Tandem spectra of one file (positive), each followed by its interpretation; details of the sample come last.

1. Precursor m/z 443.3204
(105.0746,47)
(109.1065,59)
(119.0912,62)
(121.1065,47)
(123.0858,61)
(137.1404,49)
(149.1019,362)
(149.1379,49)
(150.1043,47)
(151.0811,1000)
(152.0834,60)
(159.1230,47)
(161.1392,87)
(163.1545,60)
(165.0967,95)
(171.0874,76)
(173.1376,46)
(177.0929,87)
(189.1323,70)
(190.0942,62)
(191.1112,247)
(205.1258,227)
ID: Tentative composition C28H43O4+. This scan alone may not settle the call. Some main peaks are unassigned, so the spectrum may be mixed. Elutes at 7.7 min.

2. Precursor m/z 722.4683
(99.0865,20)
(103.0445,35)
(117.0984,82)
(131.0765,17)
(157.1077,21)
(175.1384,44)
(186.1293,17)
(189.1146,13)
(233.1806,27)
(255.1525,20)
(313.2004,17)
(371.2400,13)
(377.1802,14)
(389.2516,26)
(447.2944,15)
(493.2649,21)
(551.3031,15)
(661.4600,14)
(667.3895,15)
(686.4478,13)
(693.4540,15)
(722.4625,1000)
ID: Losses from the precursor: 2 H2O to 686.4478. Formula: undetermined. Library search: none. Elutes at 7.7 min.

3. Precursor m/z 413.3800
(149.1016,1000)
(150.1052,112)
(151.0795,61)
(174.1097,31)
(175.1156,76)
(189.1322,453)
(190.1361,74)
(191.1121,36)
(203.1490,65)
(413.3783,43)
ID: Tentative composition C29H49O+. This scan alone may not settle the call. Some main peaks are unassigned, so the spectrum may be mixed. Elutes at 7.8 min.

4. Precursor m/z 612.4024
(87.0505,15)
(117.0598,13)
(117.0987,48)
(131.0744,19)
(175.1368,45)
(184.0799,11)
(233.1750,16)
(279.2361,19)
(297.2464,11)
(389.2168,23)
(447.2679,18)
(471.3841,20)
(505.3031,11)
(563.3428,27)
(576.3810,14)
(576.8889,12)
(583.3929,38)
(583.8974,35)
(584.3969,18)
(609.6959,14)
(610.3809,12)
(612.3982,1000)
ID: Losses from the precursor: 2 H2O to 576.3810, C2H8NO4P to 471.3841. Formula: undetermined. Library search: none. Elutes at 7.9 min.

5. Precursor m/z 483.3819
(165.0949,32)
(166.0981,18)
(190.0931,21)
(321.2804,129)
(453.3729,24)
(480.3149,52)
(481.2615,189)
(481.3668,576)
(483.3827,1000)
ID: Tentative composition C30H52NaO3+. This scan alone may not settle the call. Elutes at 7.9 min.

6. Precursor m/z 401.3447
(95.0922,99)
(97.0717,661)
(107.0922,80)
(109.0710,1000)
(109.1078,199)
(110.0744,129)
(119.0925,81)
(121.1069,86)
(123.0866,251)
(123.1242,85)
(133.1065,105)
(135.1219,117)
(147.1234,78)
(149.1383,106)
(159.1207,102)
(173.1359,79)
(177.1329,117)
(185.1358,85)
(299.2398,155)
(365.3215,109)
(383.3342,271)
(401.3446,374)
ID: Ion C27H45O2+, likely [M+H]+ of C27H44O2; structure open. Some main peaks are unassigned, so the spectrum may be mixed. Elutes at 8.0 min.

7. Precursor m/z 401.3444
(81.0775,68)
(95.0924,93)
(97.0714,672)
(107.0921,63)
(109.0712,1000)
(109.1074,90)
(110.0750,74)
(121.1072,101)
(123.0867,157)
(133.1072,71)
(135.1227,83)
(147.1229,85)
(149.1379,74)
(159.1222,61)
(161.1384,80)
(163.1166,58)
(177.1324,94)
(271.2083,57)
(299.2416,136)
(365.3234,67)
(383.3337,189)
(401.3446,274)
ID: Ion C27H45O2+, likely [M+H]+ of C27H44O2; structure open. Some main peaks are unassigned, so the spectrum may be mixed. Elutes at 8.0 min.

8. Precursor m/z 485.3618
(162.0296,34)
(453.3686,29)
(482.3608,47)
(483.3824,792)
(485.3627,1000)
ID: Composition C29H50NaO4+; not identified further. Another ion of the same compound would help confirm this. Elutes at 8.1 min.

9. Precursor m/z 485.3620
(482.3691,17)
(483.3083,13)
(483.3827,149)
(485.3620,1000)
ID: Composition C29H50NaO4+; not identified further. Another ion of the same compound would help confirm this. Elutes at 8.1 min.

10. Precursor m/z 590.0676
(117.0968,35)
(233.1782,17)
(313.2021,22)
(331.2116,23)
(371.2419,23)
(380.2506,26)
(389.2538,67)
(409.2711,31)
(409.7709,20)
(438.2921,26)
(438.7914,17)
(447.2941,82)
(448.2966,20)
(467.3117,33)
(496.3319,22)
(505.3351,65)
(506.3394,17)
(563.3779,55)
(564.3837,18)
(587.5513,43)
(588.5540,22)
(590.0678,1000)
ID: Reads as inorganic or metal-containing ion. This scan alone may not settle the call. Elutes at 10.0 min.

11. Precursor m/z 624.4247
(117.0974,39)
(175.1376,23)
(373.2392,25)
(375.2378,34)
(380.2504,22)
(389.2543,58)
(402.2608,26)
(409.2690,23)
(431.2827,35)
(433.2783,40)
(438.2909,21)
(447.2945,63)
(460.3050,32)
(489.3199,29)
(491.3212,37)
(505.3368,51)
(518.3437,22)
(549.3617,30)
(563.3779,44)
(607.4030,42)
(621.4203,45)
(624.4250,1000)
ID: Losses from the precursor: NH3 to 607.4030. Tentative formulas, best first: C31H63NO9P+ 0.16. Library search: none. Elutes at 10.2 min.

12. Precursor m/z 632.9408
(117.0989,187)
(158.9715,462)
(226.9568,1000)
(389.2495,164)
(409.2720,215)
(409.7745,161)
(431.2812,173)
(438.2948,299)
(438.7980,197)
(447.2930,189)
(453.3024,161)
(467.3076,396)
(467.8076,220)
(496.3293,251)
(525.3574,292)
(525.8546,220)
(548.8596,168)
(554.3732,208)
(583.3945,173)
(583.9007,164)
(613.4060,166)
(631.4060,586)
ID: Reads as inorganic or metal-containing ion. This scan alone may not settle the call. Elutes at 11.8 min.

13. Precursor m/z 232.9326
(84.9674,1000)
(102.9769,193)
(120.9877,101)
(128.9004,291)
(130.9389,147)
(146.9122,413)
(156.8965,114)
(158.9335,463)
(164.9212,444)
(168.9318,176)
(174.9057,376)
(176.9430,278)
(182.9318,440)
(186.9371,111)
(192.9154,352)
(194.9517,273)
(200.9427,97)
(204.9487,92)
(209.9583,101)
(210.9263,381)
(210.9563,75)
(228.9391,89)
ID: Reads as inorganic or metal-containing ion. Elutes at 12.4 min.

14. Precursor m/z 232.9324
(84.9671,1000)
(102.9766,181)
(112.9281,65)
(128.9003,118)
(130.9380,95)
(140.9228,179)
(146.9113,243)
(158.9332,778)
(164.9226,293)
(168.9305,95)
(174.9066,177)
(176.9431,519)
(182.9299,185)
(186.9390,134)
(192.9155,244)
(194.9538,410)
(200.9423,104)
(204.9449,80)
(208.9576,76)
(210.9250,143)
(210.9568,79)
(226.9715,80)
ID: Reads as inorganic or metal-containing ion. Elutes at 12.5 min.

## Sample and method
Source: Mus musculus
Mass spectrometer: impact
Study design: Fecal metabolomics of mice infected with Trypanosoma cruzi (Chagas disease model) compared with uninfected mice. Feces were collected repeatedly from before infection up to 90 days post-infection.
Extract: 50% methanol
Infection phase: post
Latitude and longitude as deposited: 32.84 N, 117.26 W
Health: Chagas disease (infected)
Treatment: Trypanosoma cruzi infection (CL+Luc)
Material: feces
Method: LC-MS C18 positive ESI, maXis Impact
Time: day 90 post-infection
